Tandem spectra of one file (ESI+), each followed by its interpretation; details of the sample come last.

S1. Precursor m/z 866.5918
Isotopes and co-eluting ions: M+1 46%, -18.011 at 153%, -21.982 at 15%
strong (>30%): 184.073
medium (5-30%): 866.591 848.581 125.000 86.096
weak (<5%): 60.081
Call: Tentatively the lipid PC 40:6;O2 (C48H84NO10P, [M+H]+). Estimated probability 0.70. Observed at 7.3 min. Collision energy 32.
Peaks:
  60.081 C3H10N+
  86.096 C5H12N+
  125.000 C2H6O4P+
  184.073 C5H15NO4P+
  848.581 C48H83NO9P+ loss of H2O
  866.591 C48H85NO10P+ (precursor)

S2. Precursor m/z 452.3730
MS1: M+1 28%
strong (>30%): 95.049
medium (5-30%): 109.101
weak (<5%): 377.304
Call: C27H50NO4+; most likely C27H46O4 as [M+NH4]+. No structure assigned. A better scan would help confirm this. Estimated probability 0.84. Observed at 7.3 min. Collision energy 32.
Peaks:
  95.049 C6H7O+
  109.101 C8H13+
  377.304 C24H41O3+ loss of C3H9NO

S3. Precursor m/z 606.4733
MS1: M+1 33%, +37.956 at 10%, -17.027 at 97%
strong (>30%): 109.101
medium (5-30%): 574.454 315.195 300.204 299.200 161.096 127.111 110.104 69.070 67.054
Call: Tentative composition C36H64NO6+. Estimated probability 0.70. Observed at 7.3 min. Collision energy 32.
Peaks:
  67.054 C5H7+
  69.070 C5H9+
  109.101 C8H13+
  127.111 C8H15O+
  161.096 C11H13O+
  299.200 C20H27O2+
  315.195 C20H27O3+

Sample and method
Species: Mus musculus
Mass spectrometer: Thermo Q Exactive HF hybrid Orbitrap
Medium: standard chow diet
Material: liver
Dataset: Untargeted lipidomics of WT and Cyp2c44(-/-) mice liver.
